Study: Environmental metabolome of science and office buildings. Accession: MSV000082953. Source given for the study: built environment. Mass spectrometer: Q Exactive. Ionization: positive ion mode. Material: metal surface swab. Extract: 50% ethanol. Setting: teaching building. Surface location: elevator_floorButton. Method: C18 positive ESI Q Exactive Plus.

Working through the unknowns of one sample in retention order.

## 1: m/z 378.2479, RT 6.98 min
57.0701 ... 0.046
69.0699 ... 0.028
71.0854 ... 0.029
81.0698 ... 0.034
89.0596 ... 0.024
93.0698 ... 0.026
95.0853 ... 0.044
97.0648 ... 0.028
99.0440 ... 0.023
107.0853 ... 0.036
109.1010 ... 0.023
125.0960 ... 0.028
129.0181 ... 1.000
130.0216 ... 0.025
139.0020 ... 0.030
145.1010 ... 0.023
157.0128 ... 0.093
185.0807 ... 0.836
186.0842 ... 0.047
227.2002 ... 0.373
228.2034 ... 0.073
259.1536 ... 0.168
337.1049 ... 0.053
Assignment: [M+NH4]+ of C18H32O7; best candidate, uncertain: Tributyl citrate, CCCCOC(=O)CC(O)(CC(=O)OCCCC)C(=O)OCCCC. Likely class: Carboxylic acids and derivatives. (p = 0.68).
Chance of each structure for C18H32O7 [M+NH4]+: Tributyl citrate, CCCCOC(=O)CC(O)(CC(=O)OCCCC)C(=O)OCCCC: 68% | tris(2-methylpropyl) 2-hydroxypropane-1,2,3-tricarboxylate, CC(C)COC(=O)CC(O)(CC(=O)OCC(C)C)C(=O)OCC(C)C: 5% | dibutyl 2-(1-butylperoxyethenyl)-2-hydroxybutanedioate, C=C(OOCCCC)C(O)(CC(=O)OCCCC)C(=O)OCCCC: 3% | other: 24%
Assigned peaks: 259.1536 = C13H23O5+ | 227.2002 = C14H27O2+ | 185.0807 = C9H13O4+ | 157.0128 = C6H5O5+ | 129.0181 = C5H5O4+ | 95.0853 = C7H11+ | 57.0701 = C4H9+

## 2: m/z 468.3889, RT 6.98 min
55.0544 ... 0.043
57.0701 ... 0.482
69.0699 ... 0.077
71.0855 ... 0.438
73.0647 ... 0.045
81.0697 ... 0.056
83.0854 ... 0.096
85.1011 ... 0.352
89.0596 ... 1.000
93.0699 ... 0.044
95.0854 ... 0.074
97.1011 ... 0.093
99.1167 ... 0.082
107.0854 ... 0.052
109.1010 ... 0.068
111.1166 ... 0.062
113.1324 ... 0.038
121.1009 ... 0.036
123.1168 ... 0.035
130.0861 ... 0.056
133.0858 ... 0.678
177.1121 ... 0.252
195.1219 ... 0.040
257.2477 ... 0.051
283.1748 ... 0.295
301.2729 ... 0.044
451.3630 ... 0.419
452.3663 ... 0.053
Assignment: [M+NH4]+ of C24H50O7; a weak lead is Hexaethylene glycol monododecyl ether, CCCCCCCCCCCCOCCOCCOCCOCCOCCOCCO or something close to it. Likely class: Organooxygen compounds. (p = 0.56).
Chance of each structure for C24H50O7 [M+NH4]+: Hexaethylene glycol monododecyl ether, CCCCCCCCCCCCOCCOCCOCCOCCOCCOCCO: 56% | other: 44%
Assigned peaks: 451.3630 = C24H51O7+ (loss of NH3) | 283.1748 = C12H27O7+ | 257.2477 = C16H33O2+ | 111.1166 = C8H15+ | 109.1010 = C8H13+ | 107.0854 = C8H11+ | 99.1167 = C7H15+ | 97.1011 = C7H13+ | 95.0854 = C7H11+ | 93.0699 = C7H9+ | 85.1011 = C6H13+ | 83.0854 = C6H11+ | 81.0697 = C6H9+ | 73.0647 = C4H9O+ | 71.0855 = C5H11+ | 69.0699 = C5H9+ | 57.0701 = C4H9+ | 55.0544 = C4H7+

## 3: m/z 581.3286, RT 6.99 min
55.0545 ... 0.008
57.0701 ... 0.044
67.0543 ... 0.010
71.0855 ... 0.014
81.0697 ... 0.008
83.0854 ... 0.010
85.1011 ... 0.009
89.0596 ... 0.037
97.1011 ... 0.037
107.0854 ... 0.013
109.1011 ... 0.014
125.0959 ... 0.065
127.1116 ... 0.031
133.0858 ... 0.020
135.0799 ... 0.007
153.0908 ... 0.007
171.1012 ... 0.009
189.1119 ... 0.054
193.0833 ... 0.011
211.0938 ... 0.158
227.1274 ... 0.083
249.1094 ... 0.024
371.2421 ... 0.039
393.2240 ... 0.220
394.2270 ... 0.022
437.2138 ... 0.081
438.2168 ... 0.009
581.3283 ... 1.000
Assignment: Best ion formula, uncertain: C29H50NaO10+.
Assigned peaks: 581.3283 = C29H50NaO10+ precursor | 437.2138 = C21H34NaO8+ | 393.2240 = C20H34NaO6+ | 371.2421 = C20H35O6+ | 249.1094 = C12H18NaO4+ | 227.1274 = C12H19O4+ | 211.0938 = C9H16NaO4+ | 193.0833 = C9H14NaO3+ | 189.1119 = C9H17O4+ | 133.0858 = C6H13O3+ | 127.1116 = C8H15O+ | 109.1011 = C8H13+ | 107.0854 = C8H11+ | 97.1011 = C7H13+ | 89.0596 = C4H9O2+ | 85.1011 = C6H13+ | 83.0854 = C6H11+ | 71.0855 = C5H11+ | 67.0543 = C5H7+ | 57.0701 = C4H9+

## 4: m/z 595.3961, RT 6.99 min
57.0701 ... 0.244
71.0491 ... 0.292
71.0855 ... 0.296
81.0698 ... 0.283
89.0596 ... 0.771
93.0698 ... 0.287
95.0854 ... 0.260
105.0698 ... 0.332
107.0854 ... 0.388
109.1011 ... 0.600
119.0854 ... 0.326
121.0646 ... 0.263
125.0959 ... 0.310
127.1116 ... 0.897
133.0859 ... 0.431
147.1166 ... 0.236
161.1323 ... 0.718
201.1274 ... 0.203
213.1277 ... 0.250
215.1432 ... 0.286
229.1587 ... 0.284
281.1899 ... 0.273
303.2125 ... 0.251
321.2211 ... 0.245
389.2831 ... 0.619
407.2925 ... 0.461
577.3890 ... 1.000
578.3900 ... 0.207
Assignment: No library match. Formula: undetermined. Small ions: 161.1323 C12H17+, 147.1166 C11H15+, 133.0859 C6H13O3+, 127.1116 C8H15O+, 121.0646 C8H9O+, 119.0854 C9H11+, 109.1011 C8H13+, 107.0854 C8H11+, 105.0698 C8H9+, 95.0854 C7H11+, 93.0698 C7H9+, 89.0596 C4H9O2+, 81.0698 C6H9+, 71.0855 C5H11+, 71.0491 C4H7O+, 57.0701 C4H9+.

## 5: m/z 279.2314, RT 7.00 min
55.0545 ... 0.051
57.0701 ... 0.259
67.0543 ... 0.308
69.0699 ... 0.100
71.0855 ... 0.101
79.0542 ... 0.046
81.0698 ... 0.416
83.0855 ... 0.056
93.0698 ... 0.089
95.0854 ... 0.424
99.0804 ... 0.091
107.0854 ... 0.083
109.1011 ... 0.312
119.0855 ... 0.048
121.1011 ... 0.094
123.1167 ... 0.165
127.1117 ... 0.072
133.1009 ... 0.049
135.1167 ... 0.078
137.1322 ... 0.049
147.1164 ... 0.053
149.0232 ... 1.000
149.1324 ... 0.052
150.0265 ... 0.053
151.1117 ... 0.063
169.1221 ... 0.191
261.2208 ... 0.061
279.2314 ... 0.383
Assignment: Composition C18H31O2+; not identified further. Likely class: Fatty Acyls. (p = 1.00).
Assigned peaks: 279.2314 = C18H31O2+ precursor | 261.2208 = C18H29O+ (loss of H2O) | 169.1221 = C10H17O2+ | 151.1117 = C10H15O+ | 149.1324 = C11H17+ | 147.1164 = C11H15+ | 137.1322 = C10H17+ | 135.1167 = C10H15+ | 133.1009 = C10H13+ | 127.1117 = C8H15O+ | 123.1167 = C9H15+ | 121.1011 = C9H13+ | 119.0855 = C9H11+ | 109.1011 = C8H13+ | 107.0854 = C8H11+ | 99.0804 = C6H11O+ | 95.0854 = C7H11+ | 93.0698 = C7H9+ | 83.0855 = C6H11+ | 81.0698 = C6H9+ | 79.0542 = C6H7+ | 71.0855 = C5H11+ | 69.0699 = C5H9+ | 67.0543 = C5H7+ | 57.0701 = C4H9+ | 55.0545 = C4H7+

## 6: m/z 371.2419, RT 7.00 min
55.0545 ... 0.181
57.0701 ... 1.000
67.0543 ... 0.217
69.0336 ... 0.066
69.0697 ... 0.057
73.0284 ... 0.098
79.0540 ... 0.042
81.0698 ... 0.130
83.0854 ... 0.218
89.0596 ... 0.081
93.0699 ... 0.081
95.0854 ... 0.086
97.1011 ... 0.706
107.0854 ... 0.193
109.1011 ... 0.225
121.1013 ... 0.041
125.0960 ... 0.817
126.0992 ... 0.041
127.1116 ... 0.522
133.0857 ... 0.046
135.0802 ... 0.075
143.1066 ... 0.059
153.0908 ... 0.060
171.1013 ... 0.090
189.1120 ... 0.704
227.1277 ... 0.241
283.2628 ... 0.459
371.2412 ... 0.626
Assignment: Best ion formula, uncertain: C20H35O6+. (p = 0.88).
Assigned peaks: 371.2412 = C20H35O6+ precursor | 283.2628 = C18H35O2+ (loss of C2O4) | 227.1277 = C12H19O4+ | 189.1120 = C9H17O4+ | 171.1013 = C9H15O3+ | 153.0908 = C9H13O2+ | 143.1066 = C8H15O2+ | 135.0802 = C9H11O+ | 133.0857 = C6H13O3+ | 127.1116 = C8H15O+ | 121.1013 = C9H13+ | 109.1011 = C8H13+ | 107.0854 = C8H11+ | 97.1011 = C7H13+ | 95.0854 = C7H11+ | 93.0699 = C7H9+ | 89.0596 = C4H9O2+ | 83.0854 = C6H11+ | 81.0698 = C6H9+ | 79.0540 = C6H7+ | 73.0284 = C3H5O2+ | 69.0697 = C5H9+ | 69.0336 = C4H5O+ | 67.0543 = C5H7+ | 57.0701 = C4H9+ | 55.0545 = C4H7+

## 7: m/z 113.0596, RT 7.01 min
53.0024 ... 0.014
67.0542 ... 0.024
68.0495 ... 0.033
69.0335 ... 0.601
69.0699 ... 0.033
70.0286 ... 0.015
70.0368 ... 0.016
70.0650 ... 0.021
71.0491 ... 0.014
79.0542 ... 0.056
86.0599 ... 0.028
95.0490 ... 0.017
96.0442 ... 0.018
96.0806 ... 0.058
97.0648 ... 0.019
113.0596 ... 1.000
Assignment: [M+H-H2O]+ of C6H10O3; best candidate, uncertain: (Hydroxyethyl)methacrylate, C=C(C)C(=O)OCCO. (p = 0.67).
Chance of each structure for C6H10O3 [M+H-H2O]+: (Hydroxyethyl)methacrylate, C=C(C)C(=O)OCCO: 67% | other: 33%
Assigned peaks: 113.0596 = C6H9O2+ precursor | 69.0699 = C5H9+ (loss of CO2) | 69.0335 = C4H5O+ (loss of C2H4O)

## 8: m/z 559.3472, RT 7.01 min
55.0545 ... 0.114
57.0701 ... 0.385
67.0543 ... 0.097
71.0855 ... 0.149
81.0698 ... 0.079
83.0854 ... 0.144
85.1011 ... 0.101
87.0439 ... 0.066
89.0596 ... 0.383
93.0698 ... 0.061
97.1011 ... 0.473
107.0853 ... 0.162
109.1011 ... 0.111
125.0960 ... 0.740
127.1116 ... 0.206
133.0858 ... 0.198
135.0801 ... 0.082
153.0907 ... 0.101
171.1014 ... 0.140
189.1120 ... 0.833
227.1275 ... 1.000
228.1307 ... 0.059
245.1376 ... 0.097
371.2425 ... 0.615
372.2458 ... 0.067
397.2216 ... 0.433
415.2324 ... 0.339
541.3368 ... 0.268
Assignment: Best ion formula, uncertain: C29H51O10+.
Assigned peaks: 541.3368 = C29H49O9+ (loss of H2O) | 415.2324 = C21H35O8+ | 397.2216 = C21H33O7+ | 371.2425 = C20H35O6+ | 245.1376 = C12H21O5+ | 227.1275 = C12H19O4+ | 189.1120 = C9H17O4+ | 171.1014 = C9H15O3+ | 153.0907 = C9H13O2+ | 135.0801 = C9H11O+ | 133.0858 = C6H13O3+ | 127.1116 = C8H15O+ | 109.1011 = C8H13+ | 107.0853 = C8H11+ | 97.1011 = C7H13+ | 93.0698 = C7H9+ | 89.0596 = C4H9O2+ | 87.0439 = C4H7O2+ | 85.1011 = C6H13+ | 83.0854 = C6H11+ | 81.0698 = C6H9+ | 71.0855 = C5H11+ | 67.0543 = C5H7+ | 57.0701 = C4H9+ | 55.0545 = C4H7+

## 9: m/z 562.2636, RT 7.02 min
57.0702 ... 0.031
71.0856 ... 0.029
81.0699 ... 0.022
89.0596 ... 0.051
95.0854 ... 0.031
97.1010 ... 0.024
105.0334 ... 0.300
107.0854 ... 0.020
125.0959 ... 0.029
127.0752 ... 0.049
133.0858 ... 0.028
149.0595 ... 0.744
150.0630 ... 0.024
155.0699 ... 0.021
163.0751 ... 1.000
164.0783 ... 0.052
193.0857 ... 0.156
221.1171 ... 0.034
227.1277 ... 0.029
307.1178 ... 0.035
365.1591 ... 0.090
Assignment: C29H40NO10+; most likely C29H36O10 as [M+NH4]+. No structure assigned. Likely class: Benzene and substituted derivatives. (p = 0.89).
Assigned peaks: 365.1591 = C19H25O7+ | 193.0857 = C11H13O3+ | 163.0751 = C10H11O2+ | 149.0595 = C9H9O2+ | 127.0752 = C7H11O2+ | 105.0334 = C7H5O+ | 89.0596 = C4H9O2+

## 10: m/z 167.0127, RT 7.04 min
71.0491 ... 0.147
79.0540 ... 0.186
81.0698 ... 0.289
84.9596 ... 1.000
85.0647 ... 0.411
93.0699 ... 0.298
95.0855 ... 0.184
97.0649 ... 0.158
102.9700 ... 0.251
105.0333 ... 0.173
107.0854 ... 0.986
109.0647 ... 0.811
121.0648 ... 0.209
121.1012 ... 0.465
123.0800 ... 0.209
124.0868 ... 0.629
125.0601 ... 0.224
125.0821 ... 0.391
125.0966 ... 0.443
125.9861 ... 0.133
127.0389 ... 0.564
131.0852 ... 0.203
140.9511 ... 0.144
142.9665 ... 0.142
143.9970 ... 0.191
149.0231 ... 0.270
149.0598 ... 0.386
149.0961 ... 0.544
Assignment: Likely calcium adduct ion: CaC5H7N2O2+. This scan alone may not settle the call. (p = 0.87)

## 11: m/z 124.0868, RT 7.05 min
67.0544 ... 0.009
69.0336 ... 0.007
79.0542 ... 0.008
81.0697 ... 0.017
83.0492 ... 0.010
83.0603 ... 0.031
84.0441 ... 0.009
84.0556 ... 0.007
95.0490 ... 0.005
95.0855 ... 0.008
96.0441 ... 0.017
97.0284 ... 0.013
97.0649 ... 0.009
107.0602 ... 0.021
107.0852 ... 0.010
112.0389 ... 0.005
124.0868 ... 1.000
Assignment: Composition C6H10N3+; not identified further.

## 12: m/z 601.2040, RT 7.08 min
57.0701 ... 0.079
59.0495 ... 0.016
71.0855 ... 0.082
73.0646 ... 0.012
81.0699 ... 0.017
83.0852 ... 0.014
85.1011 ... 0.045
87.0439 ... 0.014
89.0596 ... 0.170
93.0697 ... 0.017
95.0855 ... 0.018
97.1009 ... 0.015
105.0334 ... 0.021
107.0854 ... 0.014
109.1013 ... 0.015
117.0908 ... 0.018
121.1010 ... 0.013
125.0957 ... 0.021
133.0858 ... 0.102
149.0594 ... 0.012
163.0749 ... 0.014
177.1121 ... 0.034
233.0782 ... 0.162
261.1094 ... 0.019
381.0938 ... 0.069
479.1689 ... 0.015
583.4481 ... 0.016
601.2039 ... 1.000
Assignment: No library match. Tentative formulas, best first: C32H34NaO10+ 0.32. Small ions: 133.0858 C6H13O3+, 121.1010 C9H13+, 117.0908 C6H13O2+, 109.1013 C8H13+, 107.0854 C8H11+, 97.1009 C7H13+, 95.0855 C7H11+, 93.0697 C7H9+, 89.0596 C4H9O2+, 87.0439 C4H7O2+, 85.1011 C6H13+, 83.0852 C6H11+, 81.0699 C6H9+, 73.0646 C4H9O+, 71.0855 C5H11+, 59.0495 C3H7O+, 57.0701 C4H9+.

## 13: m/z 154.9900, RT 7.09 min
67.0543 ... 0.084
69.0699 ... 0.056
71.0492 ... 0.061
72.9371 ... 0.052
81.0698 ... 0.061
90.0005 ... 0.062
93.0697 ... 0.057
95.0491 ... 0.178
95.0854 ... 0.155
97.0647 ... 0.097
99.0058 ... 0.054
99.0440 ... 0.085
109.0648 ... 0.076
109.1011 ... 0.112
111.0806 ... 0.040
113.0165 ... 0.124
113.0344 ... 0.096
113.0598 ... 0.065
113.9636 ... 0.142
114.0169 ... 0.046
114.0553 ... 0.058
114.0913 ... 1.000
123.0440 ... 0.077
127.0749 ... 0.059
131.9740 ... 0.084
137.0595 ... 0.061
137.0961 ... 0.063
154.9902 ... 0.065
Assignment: Reads as inorganic or metal-containing ion. This scan alone may not settle the call. (p = 0.78)

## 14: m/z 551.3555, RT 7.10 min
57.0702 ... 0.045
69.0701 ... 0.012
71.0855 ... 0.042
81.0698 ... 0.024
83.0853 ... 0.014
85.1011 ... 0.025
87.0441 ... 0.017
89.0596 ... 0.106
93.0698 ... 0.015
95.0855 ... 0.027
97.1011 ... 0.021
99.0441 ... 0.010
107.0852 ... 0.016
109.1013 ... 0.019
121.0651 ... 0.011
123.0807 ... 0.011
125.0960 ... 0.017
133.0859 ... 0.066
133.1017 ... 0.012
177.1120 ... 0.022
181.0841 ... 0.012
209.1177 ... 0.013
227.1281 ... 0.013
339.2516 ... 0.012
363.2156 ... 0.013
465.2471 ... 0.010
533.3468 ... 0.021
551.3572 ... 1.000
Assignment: C29H52NaO8+; most likely C29H52O8 as [M+Na]+. No structure assigned. This scan alone may not settle the call. (p = 0.89).
Chance of each structure for C29H52O8 [M+Na]+: CCCCCCC(C)(C)c1ccc(OCCOCCOCCOCCOCCOCCOCCO)cc1: 29% | CCCCCCCCCc1ccc(OCCOCCOCCOCCOCCOCCOCCO)cc1: 4% | other: 67%
Assigned peaks: 551.3572 = C29H52NaO8+ precursor | 465.2471 = C23H38NaO8+ (loss of C6H14) | 339.2516 = C20H35O4+ | 227.1281 = C12H19O4+ | 209.1177 = C12H17O3+ | 181.0841 = C8H14NaO3+ | 133.1017 = C10H13+ | 123.0807 = C8H11O+ | 121.0651 = C8H9O+ | 109.1013 = C8H13+ | 107.0852 = C8H11+ | 99.0441 = C5H7O2+ | 97.1011 = C7H13+ | 95.0855 = C7H11+ | 93.0698 = C7H9+ | 87.0441 = C4H7O2+ | 85.1011 = C6H13+ | 83.0853 = C6H11+ | 81.0698 = C6H9+ | 71.0855 = C5H11+ | 69.0701 = C5H9+ | 57.0702 = C4H9+

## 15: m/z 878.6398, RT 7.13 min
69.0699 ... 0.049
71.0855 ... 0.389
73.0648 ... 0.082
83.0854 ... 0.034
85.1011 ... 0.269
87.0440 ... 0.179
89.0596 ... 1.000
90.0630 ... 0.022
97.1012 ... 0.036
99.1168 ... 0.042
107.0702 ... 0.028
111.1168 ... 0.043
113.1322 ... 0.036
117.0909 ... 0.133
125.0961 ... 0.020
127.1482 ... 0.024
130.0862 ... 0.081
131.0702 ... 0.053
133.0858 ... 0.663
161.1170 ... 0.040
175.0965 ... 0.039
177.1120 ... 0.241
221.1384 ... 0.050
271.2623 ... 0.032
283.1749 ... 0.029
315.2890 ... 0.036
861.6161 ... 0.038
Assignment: [M+NH4]+ of C43H88O16; a weak lead is CCCCCCCCCCCCCOCCOCCOCCOCCOCCOCCOCCOCCOCCOCCOCCOCCOCCOCCOCCO or something close to it. (p = 0.51).
Chance of each structure for C43H88O16 [M+NH4]+: CCCCCCCCCCCCCOCCOCCOCCOCCOCCOCCOCCOCCOCCOCCOCCOCCOCCOCCOCCO: 28% | CC(C)CCCCCCCCCCOCCOCCOCCOCCOCCOCCOCCOCCOCCOCCOCCOCCOCCOCCOCCO: 7% | other: 65%
Assigned peaks: 221.1384 = C10H21O5+ | 177.1120 = C8H17O4+ | 161.1170 = C8H17O3+ | 133.0858 = C6H13O3+ | 131.0702 = C6H11O3+ | 117.0909 = C6H13O2+ | 111.1168 = C8H15+ | 99.1168 = C7H15+ | 89.0596 = C4H9O2+ | 87.0440 = C4H7O2+ | 85.1011 = C6H13+ | 73.0648 = C4H9O+ | 71.0855 = C5H11+ | 69.0699 = C5H9+

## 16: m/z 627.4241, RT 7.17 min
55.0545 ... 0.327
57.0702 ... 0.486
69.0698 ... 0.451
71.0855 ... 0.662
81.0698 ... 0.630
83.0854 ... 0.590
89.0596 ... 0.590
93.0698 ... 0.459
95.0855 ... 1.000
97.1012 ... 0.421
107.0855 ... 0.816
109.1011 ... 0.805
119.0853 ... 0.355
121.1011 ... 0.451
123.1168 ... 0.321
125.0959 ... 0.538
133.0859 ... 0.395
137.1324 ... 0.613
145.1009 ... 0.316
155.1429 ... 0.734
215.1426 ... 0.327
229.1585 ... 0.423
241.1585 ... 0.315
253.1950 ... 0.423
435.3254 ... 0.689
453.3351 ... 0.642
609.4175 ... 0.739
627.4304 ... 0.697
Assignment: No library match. Formula: undetermined. Small ions: 155.1429 C10H19O+, 145.1009 C11H13+, 137.1324 C10H17+, 133.0859 C6H13O3+, 123.1168 C9H15+, 121.1011 C9H13+, 119.0853 C9H11+, 109.1011 C8H13+, 107.0855 C8H11+, 97.1012 C7H13+, 95.0855 C7H11+, 93.0698 C7H9+, 89.0596 C4H9O2+, 83.0854 C6H11+, 81.0698 C6H9+, 71.0855 C5H11+, 69.0698 C5H9+, 57.0702 C4H9+, 55.0545 C4H7+.

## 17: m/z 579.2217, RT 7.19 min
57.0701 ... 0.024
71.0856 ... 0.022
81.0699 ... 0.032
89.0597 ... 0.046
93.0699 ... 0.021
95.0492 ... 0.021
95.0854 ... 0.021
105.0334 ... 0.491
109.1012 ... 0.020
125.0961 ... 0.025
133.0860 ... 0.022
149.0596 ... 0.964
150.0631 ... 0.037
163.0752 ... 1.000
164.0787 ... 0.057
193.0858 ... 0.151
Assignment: Best ion formula, uncertain: C32H35O10+. Another ion of the same compound would help confirm this. (p = 0.88).
Assigned peaks: 193.0858 = C11H13O3+ | 163.0752 = C10H11O2+ | 149.0596 = C9H9O2+ | 105.0334 = C7H5O+ | 89.0597 = C4H9O2+

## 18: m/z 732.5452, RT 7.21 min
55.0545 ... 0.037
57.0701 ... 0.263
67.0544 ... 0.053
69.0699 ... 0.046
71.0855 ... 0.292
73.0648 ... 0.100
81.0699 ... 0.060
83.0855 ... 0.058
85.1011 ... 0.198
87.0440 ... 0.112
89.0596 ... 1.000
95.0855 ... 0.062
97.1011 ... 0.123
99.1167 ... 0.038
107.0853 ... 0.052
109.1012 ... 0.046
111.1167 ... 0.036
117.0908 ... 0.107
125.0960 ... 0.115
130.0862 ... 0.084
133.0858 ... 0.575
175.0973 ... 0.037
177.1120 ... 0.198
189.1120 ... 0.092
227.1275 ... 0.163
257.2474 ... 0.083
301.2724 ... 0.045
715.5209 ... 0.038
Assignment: C36H78NO13+; most likely C36H74O13 as [M+NH4]+. No structure assigned. Likely class: Organooxygen compounds. (p = 0.88).
Chance of each structure for C36H74O13 [M+NH4]+: CCCCCCCCCCCCOCCOCCOCCOCCOCCOCCOCCOCCOCCOCCOCCOCCO: 46% | other: 54%
Assigned peaks: 301.2724 = C18H37O3+ | 257.2474 = C16H33O2+ | 227.1275 = C12H19O4+ | 189.1120 = C9H17O4+ | 177.1120 = C8H17O4+ | 133.0858 = C6H13O3+ | 117.0908 = C6H13O2+ | 109.1012 = C8H13+ | 107.0853 = C8H11+ | 97.1011 = C7H13+ | 95.0855 = C7H11+ | 89.0596 = C4H9O2+ | 87.0440 = C4H7O2+ | 85.1011 = C6H13+ | 83.0855 = C6H11+ | 81.0699 = C6H9+ | 73.0648 = C4H9O+ | 71.0855 = C5H11+ | 69.0699 = C5H9+ | 67.0544 = C5H7+ | 57.0701 = C4H9+

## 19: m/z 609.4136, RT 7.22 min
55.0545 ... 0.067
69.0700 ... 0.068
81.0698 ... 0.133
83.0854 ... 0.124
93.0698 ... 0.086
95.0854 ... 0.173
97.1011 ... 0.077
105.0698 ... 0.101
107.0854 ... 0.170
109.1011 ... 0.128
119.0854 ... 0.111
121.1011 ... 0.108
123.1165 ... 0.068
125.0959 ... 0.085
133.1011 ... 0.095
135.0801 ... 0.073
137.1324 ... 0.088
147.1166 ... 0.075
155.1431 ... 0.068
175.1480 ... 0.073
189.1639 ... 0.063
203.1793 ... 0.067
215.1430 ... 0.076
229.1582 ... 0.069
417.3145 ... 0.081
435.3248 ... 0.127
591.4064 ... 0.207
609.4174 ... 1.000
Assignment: Best ion formula, uncertain: C38H57O6+. (p = 0.64).
Assigned peaks: 609.4174 = C38H57O6+ precursor | 435.3248 = C30H43O2+ | 417.3145 = C30H41O+ | 229.1582 = C16H21O+ | 215.1430 = C15H19O+ | 203.1793 = C15H23+ | 189.1639 = C14H21+ | 175.1480 = C13H19+ | 155.1431 = C10H19O+ | 147.1166 = C11H15+ | 137.1324 = C10H17+ | 135.0801 = C9H11O+ | 133.1011 = C10H13+ | 123.1165 = C9H15+ | 121.1011 = C9H13+ | 119.0854 = C9H11+ | 109.1011 = C8H13+ | 107.0854 = C8H11+ | 105.0698 = C8H9+ | 97.1011 = C7H13+ | 95.0854 = C7H11+ | 93.0698 = C7H9+ | 83.0854 = C6H11+ | 81.0698 = C6H9+ | 69.0700 = C5H9+ | 55.0545 = C4H7+
